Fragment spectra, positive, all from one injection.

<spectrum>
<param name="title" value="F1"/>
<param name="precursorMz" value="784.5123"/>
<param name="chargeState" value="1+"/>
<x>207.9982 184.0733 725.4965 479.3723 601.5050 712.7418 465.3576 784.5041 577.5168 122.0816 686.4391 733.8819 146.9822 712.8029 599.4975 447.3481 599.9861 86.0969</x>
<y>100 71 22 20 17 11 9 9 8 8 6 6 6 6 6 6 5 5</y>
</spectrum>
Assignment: Tentatively the lipid PS 36:4 (C42H74NO10P, [M+H]+). Estimated probability 0.61. RT 15.0 min.
Peak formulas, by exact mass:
- 86.0969 C5H12N+
- 122.0816 C4H12NO3+
- 184.0733 C5H15NO4P+
- 447.3481 C28H47O4+
- 465.3576 C28H49O5+
- 479.3723 C29H51O5+
- 601.5050 C35H69O7+
- 686.4391 C36H65NO9P+ (C6H10O lost)
- 784.5041 C42H75NO10P+ precursor

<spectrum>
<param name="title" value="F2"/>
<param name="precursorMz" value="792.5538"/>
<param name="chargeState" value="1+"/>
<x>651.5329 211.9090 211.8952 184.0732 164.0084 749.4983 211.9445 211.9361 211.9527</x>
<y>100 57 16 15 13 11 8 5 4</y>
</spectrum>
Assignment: Ion formula probably C45H79NO8P+. RT 14.9 min.

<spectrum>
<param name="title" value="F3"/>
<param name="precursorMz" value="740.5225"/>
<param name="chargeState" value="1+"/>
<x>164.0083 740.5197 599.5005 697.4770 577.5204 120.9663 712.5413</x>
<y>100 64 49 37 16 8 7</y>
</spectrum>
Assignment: Ion formula probably C41H75NO8P+. This scan alone may not settle the call. RT 15.0 min.

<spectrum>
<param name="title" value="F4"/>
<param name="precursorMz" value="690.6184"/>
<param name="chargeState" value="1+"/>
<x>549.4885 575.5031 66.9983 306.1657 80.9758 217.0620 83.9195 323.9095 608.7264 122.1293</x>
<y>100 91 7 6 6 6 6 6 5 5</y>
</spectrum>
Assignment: Reads as inorganic or metal-containing ion. This scan alone may not settle the call. Estimated probability 0.78. RT 15.0 min.

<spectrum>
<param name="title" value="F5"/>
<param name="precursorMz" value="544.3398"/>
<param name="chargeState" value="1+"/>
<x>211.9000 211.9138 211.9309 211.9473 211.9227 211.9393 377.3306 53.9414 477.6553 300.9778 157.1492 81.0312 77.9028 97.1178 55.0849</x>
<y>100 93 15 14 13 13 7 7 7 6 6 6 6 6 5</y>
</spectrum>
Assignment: Ion formula probably C28H51NO7P+. This scan alone may not settle the call. Much of the strong signal is not assigned to this ion. RT 15.0 min.

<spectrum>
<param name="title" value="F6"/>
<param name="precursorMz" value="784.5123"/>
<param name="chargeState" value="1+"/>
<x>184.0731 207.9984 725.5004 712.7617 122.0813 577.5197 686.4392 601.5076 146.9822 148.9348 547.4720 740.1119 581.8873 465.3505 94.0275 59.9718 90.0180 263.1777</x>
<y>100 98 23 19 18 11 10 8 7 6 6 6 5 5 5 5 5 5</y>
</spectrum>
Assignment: Probably PS 36:4, C42H74NO10P, as [M+H]+. Estimated probability 0.77. RT 15.1 min.
Peak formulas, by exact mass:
- 90.0180 C2H4NO3+
- 122.0813 C4H12NO3+
- 184.0731 C5H15NO4P+
- 263.1777 C13H28O3P+
- 465.3505 C28H50O3P+
- 547.4720 C35H63O4+
- 577.5197 C37H69O4+
- 686.4392 C36H65NO9P+ (C6H10O lost)
- 725.5004 C40H72NO8P+•

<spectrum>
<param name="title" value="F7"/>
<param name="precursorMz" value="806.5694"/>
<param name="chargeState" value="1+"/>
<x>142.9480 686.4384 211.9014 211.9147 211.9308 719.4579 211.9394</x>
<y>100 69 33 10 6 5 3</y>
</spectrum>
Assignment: Ion formula probably C46H81NO8P+. Much of the strong signal is not assigned to this ion. RT 15.1 min.

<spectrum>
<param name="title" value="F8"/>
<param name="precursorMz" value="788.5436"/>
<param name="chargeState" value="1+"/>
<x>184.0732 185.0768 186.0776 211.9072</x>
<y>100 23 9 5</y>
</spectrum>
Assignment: Probably PS 36:2, C42H78NO10P, as [M+H]+. This scan alone may not settle the call. Estimated probability 0.86. RT 14.9 min.
Peak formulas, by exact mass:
- 184.0732 C5H15NO4P+

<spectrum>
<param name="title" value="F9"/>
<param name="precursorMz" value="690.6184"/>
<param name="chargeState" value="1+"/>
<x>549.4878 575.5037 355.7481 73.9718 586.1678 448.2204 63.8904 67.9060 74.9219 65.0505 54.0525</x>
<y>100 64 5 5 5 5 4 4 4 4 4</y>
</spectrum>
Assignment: Reads as inorganic or metal-containing ion. This scan alone may not settle the call. Estimated probability 0.78. RT 14.9 min.

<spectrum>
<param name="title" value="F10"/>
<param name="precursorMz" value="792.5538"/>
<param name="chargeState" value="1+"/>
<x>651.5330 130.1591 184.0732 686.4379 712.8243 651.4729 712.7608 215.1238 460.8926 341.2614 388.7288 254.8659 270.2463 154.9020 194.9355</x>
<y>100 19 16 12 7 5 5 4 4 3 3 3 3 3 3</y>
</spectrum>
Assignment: Composition C45H79NO8P+; not identified further. RT 15.0 min.

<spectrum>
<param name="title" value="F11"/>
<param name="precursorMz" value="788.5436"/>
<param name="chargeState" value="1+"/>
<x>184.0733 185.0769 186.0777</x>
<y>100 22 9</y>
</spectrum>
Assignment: Probably PS 36:2, C42H78NO10P, as [M+H]+. Estimated probability 0.84. RT 15.0 min.
Peak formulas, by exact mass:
- 184.0733 C5H15NO4P+

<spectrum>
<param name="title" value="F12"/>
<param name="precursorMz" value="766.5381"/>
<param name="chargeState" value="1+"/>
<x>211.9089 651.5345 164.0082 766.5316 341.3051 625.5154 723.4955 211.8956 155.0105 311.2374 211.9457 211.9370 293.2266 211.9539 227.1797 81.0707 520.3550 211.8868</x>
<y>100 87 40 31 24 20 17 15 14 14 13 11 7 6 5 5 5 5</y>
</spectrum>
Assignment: Composition C43H77NO8P+; not identified further. RT 14.9 min.

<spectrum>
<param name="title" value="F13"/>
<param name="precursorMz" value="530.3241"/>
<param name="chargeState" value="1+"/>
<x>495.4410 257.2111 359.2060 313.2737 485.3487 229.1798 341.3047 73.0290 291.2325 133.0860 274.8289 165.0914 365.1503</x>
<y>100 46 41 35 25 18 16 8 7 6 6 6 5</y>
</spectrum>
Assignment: Small ions: 165.0914 C10H13O2+, 133.0860 C6H13O3+. No formula scored well. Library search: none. RT 14.9 min.

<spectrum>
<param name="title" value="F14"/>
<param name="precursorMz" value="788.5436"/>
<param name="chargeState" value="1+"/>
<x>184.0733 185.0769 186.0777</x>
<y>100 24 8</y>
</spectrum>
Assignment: Probably PS 36:2, C42H78NO10P, as [M+H]+. Estimated probability 0.89. RT 15.1 min.
Peak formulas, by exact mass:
- 184.0733 C5H15NO4P+

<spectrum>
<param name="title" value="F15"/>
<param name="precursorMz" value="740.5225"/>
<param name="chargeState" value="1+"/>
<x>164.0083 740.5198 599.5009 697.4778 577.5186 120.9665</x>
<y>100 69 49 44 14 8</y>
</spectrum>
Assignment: Ion C39H76NNaO8P+, likely [M+Na]+ of C39H76NO8P; structure open. This scan alone may not settle the call. Estimated probability 0.73. RT 14.9 min.
Peak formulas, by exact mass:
- 164.0083 C2H8NNaO4P+
- 599.5009 C37H68NaO4+
- 697.4778 C37H71NaO8P+ (C2H5N lost)
- 740.5198 C39H76NNaO8P+ precursor

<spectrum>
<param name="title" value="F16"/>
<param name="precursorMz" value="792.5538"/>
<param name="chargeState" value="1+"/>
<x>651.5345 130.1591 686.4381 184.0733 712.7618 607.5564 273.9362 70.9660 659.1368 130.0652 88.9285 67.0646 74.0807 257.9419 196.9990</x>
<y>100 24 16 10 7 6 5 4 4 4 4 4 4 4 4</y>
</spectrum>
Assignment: Composition C45H79NO8P+; not identified further. Class: Glycerophospholipids. This scan alone may not settle the call. Estimated probability 0.98. RT 15.1 min.
Peak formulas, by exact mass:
- 130.0652 C9H8N+
- 130.1591 C8H20N+
- 184.0733 C5H15NO4P+
- 651.5345 C43H71O4+

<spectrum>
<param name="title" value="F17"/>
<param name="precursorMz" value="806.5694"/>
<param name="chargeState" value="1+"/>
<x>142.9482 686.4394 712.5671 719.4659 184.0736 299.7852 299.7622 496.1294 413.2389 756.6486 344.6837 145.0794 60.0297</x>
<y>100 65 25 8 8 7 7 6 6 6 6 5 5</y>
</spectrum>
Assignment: Ion formula probably C46H81NO8P+. This scan alone may not settle the call. Much of the strong signal is not assigned to this ion. RT 15.0 min.

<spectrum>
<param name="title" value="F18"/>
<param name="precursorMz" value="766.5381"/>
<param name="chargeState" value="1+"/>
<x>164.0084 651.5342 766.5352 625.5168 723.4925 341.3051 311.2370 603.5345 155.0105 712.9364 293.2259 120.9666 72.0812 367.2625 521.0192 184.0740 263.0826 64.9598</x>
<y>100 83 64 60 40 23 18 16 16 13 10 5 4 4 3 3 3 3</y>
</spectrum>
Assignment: Ion formula probably C43H77NO8P+. RT 14.9 min.

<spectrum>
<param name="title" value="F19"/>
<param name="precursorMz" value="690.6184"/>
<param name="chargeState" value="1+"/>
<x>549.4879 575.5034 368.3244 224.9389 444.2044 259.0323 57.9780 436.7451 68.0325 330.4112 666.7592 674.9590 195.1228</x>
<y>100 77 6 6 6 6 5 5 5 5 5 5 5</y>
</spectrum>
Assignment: Reads as inorganic or metal-containing ion. This scan alone may not settle the call. Estimated probability 0.78. RT 14.8 min.

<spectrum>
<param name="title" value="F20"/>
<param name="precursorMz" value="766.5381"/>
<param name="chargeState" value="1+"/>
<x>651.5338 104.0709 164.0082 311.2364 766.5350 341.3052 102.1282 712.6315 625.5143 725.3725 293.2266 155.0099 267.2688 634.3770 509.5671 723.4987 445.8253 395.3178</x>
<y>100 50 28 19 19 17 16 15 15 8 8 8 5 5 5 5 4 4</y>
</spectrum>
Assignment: Ion formula probably C43H77NO8P+. Estimated probability 0.79. RT 15.0 min.
Peak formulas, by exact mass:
- 102.1282 C6H16N+
- 104.0709 C4H10NO2+
- 155.0099 C3H8O5P+
- 267.2688 C18H35O+
- 293.2266 C22H29+
- 311.2364 C22H31O+
- 341.3052 C21H41O3+
- 509.5671 C35H73O+
- 651.5338 C39H74NO4P+•
- 723.4987 C41H72O8P+ (C2H5N lost)
- 766.5350 C43H77NO8P+ precursor

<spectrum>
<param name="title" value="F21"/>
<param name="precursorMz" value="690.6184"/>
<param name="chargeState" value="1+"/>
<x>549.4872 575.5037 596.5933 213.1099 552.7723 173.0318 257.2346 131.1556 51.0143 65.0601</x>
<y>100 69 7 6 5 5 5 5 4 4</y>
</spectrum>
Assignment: Reads as inorganic or metal-containing ion. This scan alone may not settle the call. Estimated probability 0.78. RT 15.0 min.

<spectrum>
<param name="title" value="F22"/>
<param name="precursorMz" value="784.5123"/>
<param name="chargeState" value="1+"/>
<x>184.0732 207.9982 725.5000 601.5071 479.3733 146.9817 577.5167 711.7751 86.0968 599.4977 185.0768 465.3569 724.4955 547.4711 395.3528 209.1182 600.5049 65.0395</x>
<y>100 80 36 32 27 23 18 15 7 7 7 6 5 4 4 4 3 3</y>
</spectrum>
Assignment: Tentatively the lipid PS 36:4 (C42H74NO10P, [M+H]+). Estimated probability 0.62. RT 14.9 min.
Peak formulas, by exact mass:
- 86.0968 C5H12N+
- 184.0732 C5H15NO4P+
- 465.3569 C28H49O5+
- 479.3733 C29H51O5+
- 547.4711 C35H63O4+
- 601.5071 C38H67NO4+•
- 725.5000 C40H72NO8P+•

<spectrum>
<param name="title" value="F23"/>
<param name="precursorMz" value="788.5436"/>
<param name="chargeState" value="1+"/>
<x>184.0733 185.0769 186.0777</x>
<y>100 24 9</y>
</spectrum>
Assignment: Probably PS 36:2, C42H78NO10P, as [M+H]+. Estimated probability 0.84. RT 14.9 min.
Peak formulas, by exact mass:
- 184.0733 C5H15NO4P+

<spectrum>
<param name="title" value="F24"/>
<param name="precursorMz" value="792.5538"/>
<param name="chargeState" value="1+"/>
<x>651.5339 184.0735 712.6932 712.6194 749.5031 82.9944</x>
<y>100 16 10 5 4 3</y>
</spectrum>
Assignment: Composition C45H79NO8P+; not identified further. RT 14.9 min.

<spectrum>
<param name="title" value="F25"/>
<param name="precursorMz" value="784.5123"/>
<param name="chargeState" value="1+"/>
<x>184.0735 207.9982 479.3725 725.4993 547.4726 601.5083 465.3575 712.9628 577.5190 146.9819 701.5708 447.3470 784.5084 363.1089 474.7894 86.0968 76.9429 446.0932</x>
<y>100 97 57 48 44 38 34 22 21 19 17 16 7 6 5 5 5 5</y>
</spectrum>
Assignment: Tentatively the lipid PS 36:4 (C42H74NO10P, [M+H]+). Estimated probability 0.62. RT 14.9 min.
Peak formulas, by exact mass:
- 86.0968 C5H12N+
- 184.0735 C5H15NO4P+
- 447.3470 C28H47O4+
- 465.3575 C28H49O5+
- 479.3725 C29H51O5+
- 547.4726 C35H63O4+
- 577.5190 C37H69O4+
- 601.5083 C38H67NO4+•
- 725.4993 C40H72NO8P+•
- 784.5084 C42H75NO10P+ precursor

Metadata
Sample origin: Saccharomyces cerevisiae
Acquired on: Q Exactive
Study design: Targeted lipidomics validation of LipidCreator transition lists in a yeast lipid matrix. Target lipids were spiked into Saccharomyces cerevisiae extract alongside decoy lipids to assess true and false identifications. No experimental group comparison is designed.
Material: yeast lipid extract spiked with target lipid standards
Method: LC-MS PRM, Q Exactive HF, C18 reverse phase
Project: MetaboLights MTBLS1376 - GNPS LipidCreator workbench to probe the lipidomic landscape - Targeted lipidomics analysis of S. cerevisiae to determine true and false identification
